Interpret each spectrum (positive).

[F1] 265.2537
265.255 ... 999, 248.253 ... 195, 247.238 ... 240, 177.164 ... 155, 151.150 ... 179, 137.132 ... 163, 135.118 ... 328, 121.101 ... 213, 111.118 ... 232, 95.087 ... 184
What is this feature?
The ion is C18H33O+. This scan alone may not settle the call. Retention 6.3 min.

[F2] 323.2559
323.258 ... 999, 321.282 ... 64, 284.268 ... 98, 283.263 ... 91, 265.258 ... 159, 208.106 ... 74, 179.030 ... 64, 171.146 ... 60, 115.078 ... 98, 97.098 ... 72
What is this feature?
The ion is C20H35O3+. This scan alone may not settle the call. Retention 6.3 min.

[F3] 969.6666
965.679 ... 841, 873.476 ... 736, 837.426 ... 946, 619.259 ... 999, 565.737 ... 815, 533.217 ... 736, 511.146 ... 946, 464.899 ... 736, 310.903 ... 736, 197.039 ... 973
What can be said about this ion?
The ion is C48H98NaO17+. This ion alone may not settle the call. Retention 6.4 min.

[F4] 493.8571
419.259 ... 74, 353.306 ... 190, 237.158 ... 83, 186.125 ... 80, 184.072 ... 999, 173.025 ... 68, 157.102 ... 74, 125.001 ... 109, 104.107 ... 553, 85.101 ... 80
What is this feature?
Small ions: 157.102 C12H13+, 104.107 C5H14NO+, 85.101 C6H13+. Commonly read as 104.107 (choline), though other structures fit. No confident formula. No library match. Retention 6.4 min.

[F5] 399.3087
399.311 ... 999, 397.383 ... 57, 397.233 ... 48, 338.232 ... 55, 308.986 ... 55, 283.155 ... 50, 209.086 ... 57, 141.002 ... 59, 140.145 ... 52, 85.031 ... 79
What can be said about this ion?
Tentative composition C21H44NaO5+. This ion alone may not settle the call. Retention 6.5 min.

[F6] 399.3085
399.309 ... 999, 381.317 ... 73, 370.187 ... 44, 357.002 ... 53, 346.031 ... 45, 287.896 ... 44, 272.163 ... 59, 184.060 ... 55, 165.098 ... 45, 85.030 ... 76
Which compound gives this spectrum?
Tentative composition C21H44NaO5+. This ion alone may not settle the call. Retention 6.5 min.

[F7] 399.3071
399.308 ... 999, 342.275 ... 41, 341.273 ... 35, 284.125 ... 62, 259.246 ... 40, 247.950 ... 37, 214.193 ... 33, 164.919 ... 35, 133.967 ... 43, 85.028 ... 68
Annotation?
Tentative composition C21H44NaO5+. This ion alone may not settle the call. Retention 6.5 min.

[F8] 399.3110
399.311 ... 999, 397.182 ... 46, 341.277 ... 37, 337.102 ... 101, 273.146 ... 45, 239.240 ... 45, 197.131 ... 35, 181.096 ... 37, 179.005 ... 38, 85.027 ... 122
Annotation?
Tentative composition C21H44NaO5+. This ion alone may not settle the call. Retention 6.6 min.

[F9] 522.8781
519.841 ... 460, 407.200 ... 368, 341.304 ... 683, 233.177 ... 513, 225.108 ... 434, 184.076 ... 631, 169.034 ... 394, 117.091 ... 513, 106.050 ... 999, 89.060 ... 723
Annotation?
Small ions: 106.050 C3H8NO3+, 89.060 C4H9O2+. Commonly read as 89.060 (polyethylene glycol unit), though other structures fit. No confident formula. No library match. Retention 6.6 min.

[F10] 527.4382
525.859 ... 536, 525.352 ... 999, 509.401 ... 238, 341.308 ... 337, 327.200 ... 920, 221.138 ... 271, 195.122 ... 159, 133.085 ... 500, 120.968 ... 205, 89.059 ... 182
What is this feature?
Small ions: 89.059 C4H9O2+. Commonly read as 89.059 (polyethylene glycol unit), though other structures fit. No confident formula. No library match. Retention 6.7 min.

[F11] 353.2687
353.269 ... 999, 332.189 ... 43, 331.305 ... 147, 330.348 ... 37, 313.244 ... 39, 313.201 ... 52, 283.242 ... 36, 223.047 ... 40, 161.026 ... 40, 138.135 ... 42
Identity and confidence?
Tentative composition C21H37O4+. This scan alone may not settle the call. Retention 7.0 min.

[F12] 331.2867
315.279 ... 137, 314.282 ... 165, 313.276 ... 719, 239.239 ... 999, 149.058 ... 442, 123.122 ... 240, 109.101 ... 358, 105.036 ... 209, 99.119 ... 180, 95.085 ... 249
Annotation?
The ion is C19H39O4+. Much of the strong signal is not assigned to this ion. Retention 7.0 min.

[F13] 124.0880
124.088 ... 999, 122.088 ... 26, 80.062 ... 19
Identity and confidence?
Tentative composition C6H10N3+. This scan alone may not settle the call. Retention 7.0 min.

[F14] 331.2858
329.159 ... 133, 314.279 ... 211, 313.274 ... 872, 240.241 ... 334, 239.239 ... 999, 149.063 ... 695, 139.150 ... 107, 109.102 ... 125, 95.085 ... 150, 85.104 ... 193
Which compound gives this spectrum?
Likely formula C19H38O4 ([M+H]+, ion C19H39O4+). Retention 7.0 min.
Peak formulas, by exact mass: 95.085 = C7H11+; 109.102 = C8H13+; 239.239 = C16H31O+ loss of C3H8O3; 313.274 = C19H37O3+ loss of H2O

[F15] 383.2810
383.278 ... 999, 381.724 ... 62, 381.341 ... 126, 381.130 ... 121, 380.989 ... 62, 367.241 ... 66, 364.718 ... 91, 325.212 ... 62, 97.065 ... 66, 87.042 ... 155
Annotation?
Tentative composition C22H39O5+. This scan alone may not settle the call. Retention 7.2 min.

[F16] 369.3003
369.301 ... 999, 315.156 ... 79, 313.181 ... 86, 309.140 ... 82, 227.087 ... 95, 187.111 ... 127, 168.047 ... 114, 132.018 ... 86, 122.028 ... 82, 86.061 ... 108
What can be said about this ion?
Tentative composition C22H41O4+. This scan alone may not settle the call. Retention 7.2 min.

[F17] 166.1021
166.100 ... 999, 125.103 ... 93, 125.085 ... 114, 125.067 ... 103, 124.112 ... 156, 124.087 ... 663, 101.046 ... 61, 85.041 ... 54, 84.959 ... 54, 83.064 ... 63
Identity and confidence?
No confident formula. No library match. Retention 7.2 min.

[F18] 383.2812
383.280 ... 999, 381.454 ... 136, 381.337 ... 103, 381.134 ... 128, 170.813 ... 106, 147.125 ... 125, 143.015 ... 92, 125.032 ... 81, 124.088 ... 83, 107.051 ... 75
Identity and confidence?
Tentative composition C22H39O5+. This scan alone may not settle the call. Retention 7.2 min.

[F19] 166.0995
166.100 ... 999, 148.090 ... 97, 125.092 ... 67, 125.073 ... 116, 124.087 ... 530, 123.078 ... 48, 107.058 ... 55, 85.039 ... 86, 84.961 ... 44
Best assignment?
Mass differences fit H2O to 148.090. No confident formula. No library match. Retention 7.3 min.

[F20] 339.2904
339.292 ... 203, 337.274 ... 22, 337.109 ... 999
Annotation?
Tentative composition C21H39O3+. This scan alone may not settle the call. Much of the strong signal is not assigned to this ion. Retention 7.4 min.

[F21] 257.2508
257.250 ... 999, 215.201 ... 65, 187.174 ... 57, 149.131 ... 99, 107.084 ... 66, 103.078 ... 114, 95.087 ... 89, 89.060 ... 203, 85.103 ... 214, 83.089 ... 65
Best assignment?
No confident formula. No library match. Retention 7.5 min.

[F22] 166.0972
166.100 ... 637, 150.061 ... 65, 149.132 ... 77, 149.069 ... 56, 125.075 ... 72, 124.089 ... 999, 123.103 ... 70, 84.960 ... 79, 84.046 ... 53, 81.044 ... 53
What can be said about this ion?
Tentative formulas, best first: C8H12N3O+, score 0.76. Top candidate: [M+H]+ of C8H11N3O. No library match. Retention 7.5 min.

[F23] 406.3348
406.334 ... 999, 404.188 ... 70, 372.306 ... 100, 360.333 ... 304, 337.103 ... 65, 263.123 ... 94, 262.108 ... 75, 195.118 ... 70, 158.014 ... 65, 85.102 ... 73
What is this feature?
Tentative composition C25H44NO3+. This scan alone may not settle the call. Retention 7.6 min.

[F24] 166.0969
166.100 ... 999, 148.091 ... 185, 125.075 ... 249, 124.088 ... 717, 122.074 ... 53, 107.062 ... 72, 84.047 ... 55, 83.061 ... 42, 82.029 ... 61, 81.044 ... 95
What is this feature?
Small ions: 83.061 C4H7N2+, 82.029 C4H4NO+. No confident formula. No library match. Retention 7.6 min.

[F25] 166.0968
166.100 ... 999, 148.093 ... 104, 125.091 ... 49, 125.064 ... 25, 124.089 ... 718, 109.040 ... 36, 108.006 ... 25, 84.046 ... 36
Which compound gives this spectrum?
Tentative formulas, best first: C8H12N3O+, score 0.10. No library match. Retention 7.7 min.

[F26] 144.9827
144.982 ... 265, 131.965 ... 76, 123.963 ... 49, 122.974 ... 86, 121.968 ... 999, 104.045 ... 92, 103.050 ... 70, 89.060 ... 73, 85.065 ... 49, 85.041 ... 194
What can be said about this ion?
Tentative composition C5H2N2NaS+. This scan alone may not settle the call. Much of the strong signal is not assigned to this ion. Retention 7.9 min.

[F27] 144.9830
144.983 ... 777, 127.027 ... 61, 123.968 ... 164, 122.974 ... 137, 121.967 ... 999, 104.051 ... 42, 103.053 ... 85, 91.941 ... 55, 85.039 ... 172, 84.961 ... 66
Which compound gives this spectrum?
Reads as inorganic or metal-containing ion. Retention 8.0 min.

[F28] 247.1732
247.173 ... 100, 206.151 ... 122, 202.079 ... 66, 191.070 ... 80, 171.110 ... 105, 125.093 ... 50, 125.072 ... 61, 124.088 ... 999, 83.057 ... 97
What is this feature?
The ion at 124.088 would be the monomer if this is a proton-bound dimer. Tentative formulas, best first: C13H27O2S+, score 0.15. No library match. Retention 8.1 min.

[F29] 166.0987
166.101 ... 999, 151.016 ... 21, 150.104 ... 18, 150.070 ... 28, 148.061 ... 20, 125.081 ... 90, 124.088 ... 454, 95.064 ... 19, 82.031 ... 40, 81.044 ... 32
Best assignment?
Mass differences fit C2H2O to 124.088. Small ions: 81.044 C4H5N2+. No confident formula. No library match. Retention 8.1 min.

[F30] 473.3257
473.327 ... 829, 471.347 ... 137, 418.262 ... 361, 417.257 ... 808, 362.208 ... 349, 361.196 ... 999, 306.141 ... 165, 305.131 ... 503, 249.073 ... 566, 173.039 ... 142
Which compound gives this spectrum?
Tentative composition C29H45O5+. This scan alone may not settle the call. Much of the strong signal is not assigned to this ion. Retention 8.2 min.

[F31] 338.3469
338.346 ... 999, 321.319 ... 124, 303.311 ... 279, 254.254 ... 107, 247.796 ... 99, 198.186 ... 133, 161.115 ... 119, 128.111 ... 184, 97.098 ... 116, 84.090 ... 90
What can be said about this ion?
Mass differences fit NH3 to 321.319, H2O + NH3 to 303.311. No confident formula. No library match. Retention 8.3 min.

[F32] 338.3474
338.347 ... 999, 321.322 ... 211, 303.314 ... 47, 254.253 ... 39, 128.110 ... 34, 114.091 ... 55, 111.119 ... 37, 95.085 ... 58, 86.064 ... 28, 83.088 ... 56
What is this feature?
Mass differences fit NH3 to 321.322. No confident formula. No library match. Retention 8.3 min.

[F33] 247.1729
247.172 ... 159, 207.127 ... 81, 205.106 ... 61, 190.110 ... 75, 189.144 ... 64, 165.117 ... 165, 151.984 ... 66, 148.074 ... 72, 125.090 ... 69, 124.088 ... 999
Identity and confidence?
The ion at 124.088 would be the monomer if this is a proton-bound dimer. Tentative formulas, best first: C13H27O2S+, score 0.09. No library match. Retention 8.3 min.

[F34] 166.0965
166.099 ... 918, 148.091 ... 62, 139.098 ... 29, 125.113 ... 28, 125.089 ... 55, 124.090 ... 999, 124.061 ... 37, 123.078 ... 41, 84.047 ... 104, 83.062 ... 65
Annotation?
Tentative formulas, best first: C8H12N3O+, score 0.46. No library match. Retention 8.3 min.

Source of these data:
Source: Homo sapiens
Acquired on: impact
Preparation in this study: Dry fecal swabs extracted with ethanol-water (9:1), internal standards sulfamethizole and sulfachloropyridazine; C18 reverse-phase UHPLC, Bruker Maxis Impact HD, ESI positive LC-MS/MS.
Time: day 6
Extract: ethanol-water (9:1)
Material: feces
Clinical group: healthy
Method: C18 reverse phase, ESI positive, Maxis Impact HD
Data set: Malawi Legume Study
